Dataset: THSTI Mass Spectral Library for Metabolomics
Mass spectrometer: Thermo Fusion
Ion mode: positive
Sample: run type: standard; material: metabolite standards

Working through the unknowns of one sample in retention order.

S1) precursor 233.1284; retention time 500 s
> 131.074 40
> 143.074 102
> 159.068 358 C10H9NO+•
> 174.091 999 C11H12NO+ (C2H5NO lost)
Annotation: [M+H]+ of C13H16N2O2; probably Melatonin, COc1ccc2[nH]cc(CCNC(C)=O)c2c1 or a near isomer. Likely class: Indoles and derivatives. Estimated probability 0.81.
Possible structures for C13H16N2O2 [M+H]+ (probability): Melatonin, COc1ccc2[nH]cc(CCNC(C)=O)c2c1 (0.48); not listed (0.52)

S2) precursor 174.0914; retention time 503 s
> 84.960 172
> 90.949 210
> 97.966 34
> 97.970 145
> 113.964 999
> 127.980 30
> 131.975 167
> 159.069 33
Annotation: Composition C11H12NO+; not identified further. May be an in-source fragment. Much of the strong signal is not assigned to this ion.

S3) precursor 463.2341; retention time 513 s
> 104.074 61
> 139.122 63 C8H15N2+
> 144.089 63
> 198.170 58
> 316.123 70
> 330.139 78
> 340.089 59
> 345.160 999 C22H21N2O2+
> 346.166 77
> 390.729 66
> 404.198 432 C24H26N3O3+ (C2H5NO lost)
Annotation: Tentative composition C26H31N4O4+. Estimated probability 0.83.
Possible structures for C26H30N4O4 [M+H]+ (probability): COc1ccc2[nH]c(-c3[nH]c4ccc(OC)cc4c3CCNC(C)=O)c(CCNC(C)=O)c2c1 (0.15); not listed (0.85)

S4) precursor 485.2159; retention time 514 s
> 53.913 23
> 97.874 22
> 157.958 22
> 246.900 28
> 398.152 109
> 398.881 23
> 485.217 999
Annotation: Tentative composition C26H30N4NaO4+. This ion alone may not settle the call.

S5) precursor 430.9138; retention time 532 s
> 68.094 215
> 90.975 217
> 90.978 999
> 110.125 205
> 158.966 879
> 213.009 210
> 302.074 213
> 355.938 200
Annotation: Likely inorganic or metal-containing ion. Estimated probability 0.65.

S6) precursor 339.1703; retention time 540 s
> 249.117 103
> 265.110 256 C17H15NO2+•
> 280.134 999 C18H18NO2+ (C2H5NO lost)
> 281.139 37
Annotation: Likely formula C20H22N2O3 ([M+H]+, ion C20H23N2O3+). Likely class: Indoles and derivatives. Estimated probability 0.79.
Possible structures for C20H22N2O3 [M+H]+ (probability): COc1ccc(-c2[nH]c3ccc(OC)cc3c2CCNC(C)=O)cc1 (0.38); not listed (0.62)

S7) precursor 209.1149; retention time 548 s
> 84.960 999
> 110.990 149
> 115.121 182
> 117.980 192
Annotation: Tentative composition C10H18NaO3+. Much of the strong signal is not assigned to this ion.

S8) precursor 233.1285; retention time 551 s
> 84.960 211
> 129.053 47
> 143.074 60
> 159.069 289
> 174.091 999 C11H12NO+ (C2H5NO lost)
> 175.095 39
> 198.063 41
Annotation: Tentative composition C13H17N2O2+. This spectrum alone may not be enough to confirm it. Estimated probability 0.82.
Possible structures for C13H16N2O2 [M+H]+ (probability): Melatonin, COc1ccc2[nH]cc(CCNC(C)=O)c2c1 (0.52); not listed (0.48)

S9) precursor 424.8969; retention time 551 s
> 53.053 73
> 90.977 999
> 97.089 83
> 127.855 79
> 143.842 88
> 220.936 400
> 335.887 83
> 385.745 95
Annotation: Likely inorganic or metal-containing ion. Estimated probability 0.65.

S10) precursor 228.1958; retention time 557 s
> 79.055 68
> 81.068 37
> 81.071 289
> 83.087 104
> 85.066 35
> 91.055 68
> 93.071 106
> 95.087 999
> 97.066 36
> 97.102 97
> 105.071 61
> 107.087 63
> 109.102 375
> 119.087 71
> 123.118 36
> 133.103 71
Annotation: Composition C13H26NO2+; not identified further. This scan alone may not settle the call.

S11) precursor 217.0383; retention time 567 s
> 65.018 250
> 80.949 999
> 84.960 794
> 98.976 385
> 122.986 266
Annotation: Likely inorganic or metal-containing ion. Estimated probability 0.65.

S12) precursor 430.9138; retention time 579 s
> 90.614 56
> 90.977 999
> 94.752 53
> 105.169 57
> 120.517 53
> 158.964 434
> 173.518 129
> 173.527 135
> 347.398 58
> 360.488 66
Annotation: Likely salt cluster ion: C6H6O12Na7+. This scan alone may not settle the call. Estimated probability 0.83.

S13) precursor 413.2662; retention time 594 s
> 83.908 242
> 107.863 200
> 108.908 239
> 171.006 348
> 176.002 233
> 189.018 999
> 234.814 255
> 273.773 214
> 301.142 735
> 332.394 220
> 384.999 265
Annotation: Composition C24H38NaO4+; not identified further.

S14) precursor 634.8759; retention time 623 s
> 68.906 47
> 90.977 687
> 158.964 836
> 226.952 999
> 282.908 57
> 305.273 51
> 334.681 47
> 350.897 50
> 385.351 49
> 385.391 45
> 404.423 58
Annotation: Likely inorganic or metal-containing ion. Estimated probability 0.80.

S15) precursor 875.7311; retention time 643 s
> 90.977 41
> 309.206 68 C18H29O4+
> 449.361 999 C26H50NaO4+
> 450.365 116
Annotation: Tentatively 2-dodecanoyloxyethyl dodecanoate, CCCCCCCCCCCC(=O)OCCOC(=O)CCCCCCCCCCC or a related isomer (C26H50O4, [2M+Na]+). Likely class: Fatty Acyls. This ion alone may not settle the call. Estimated probability 0.51.

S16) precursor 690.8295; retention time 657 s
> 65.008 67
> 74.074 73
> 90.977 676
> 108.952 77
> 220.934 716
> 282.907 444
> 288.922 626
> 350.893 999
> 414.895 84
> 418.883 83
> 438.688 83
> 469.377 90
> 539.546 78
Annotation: Likely inorganic or metal-containing ion. Estimated probability 0.80.

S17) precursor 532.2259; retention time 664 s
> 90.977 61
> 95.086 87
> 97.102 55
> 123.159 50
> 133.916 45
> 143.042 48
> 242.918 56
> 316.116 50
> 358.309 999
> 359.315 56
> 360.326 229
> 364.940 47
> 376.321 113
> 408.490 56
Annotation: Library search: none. Formula: undetermined.

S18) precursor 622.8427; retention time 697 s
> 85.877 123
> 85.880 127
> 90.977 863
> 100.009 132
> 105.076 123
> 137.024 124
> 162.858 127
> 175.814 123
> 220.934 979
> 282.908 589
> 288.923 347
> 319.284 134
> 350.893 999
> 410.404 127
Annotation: Likely inorganic or metal-containing ion. Estimated probability 0.80.

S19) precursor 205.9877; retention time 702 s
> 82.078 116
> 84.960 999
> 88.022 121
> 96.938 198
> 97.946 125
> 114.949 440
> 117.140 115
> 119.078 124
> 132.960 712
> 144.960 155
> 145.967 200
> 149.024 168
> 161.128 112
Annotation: Likely inorganic or metal-containing ion. Estimated probability 0.80.

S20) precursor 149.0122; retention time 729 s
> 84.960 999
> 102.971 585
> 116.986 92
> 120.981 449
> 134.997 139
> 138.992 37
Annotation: Likely inorganic or metal-containing ion. Estimated probability 0.80.

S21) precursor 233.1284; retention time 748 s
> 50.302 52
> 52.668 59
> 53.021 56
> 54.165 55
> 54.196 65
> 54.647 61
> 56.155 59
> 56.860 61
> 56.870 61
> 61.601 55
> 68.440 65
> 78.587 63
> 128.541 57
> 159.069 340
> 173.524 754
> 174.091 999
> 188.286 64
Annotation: Likely formula C13H16N2O2 ([M+H]+, ion C13H17N2O2+).

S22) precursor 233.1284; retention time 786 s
> 57.059 44
> 59.034 47
> 59.929 44
> 93.861 48
> 131.074 58
> 143.074 60
> 159.069 326
> 174.092 999 C11H12NO+ (C2H5NO lost)
> 186.031 56
Annotation: Likely formula C13H16N2O2 ([M+H]+, ion C13H17N2O2+). This scan alone may not settle the call. Estimated probability 0.89.
Possible structures for C13H16N2O2 [M+H]+ (probability): 2-[2-(1H-indol-3-yl)ethylamino]propanoic acid, CC(NCCc1c[nH]c2ccccc12)C(=O)O (in silico) (0.16); not listed (0.84)

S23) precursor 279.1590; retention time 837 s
> 64.416 52
> 73.860 47
> 74.591 65
> 92.711 46
> 100.750 48
> 103.705 47
> 115.028 44
> 125.506 47
> 149.023 999 C8H5O3+
> 149.898 58
> 173.519 299
> 173.528 115
Annotation: Likely formula C16H22O4 ([M+H]+, ion C16H23O4+). Likely class: Benzene and substituted derivatives. Estimated probability 0.78.
Possible structures for C16H22O4 [M+H]+ (probability): Diisobutyl phthalate, CC(C)COC(=O)c1ccccc1C(=O)OCC(C)C (0.30); Dibutyl phthalate, CCCCOC(=O)c1ccccc1C(=O)OCCCC (0.07); Octyl hydrogen phthalate, CCCCCCCCOC(=O)c1ccccc1C(=O)O (0.06); not listed (0.57)
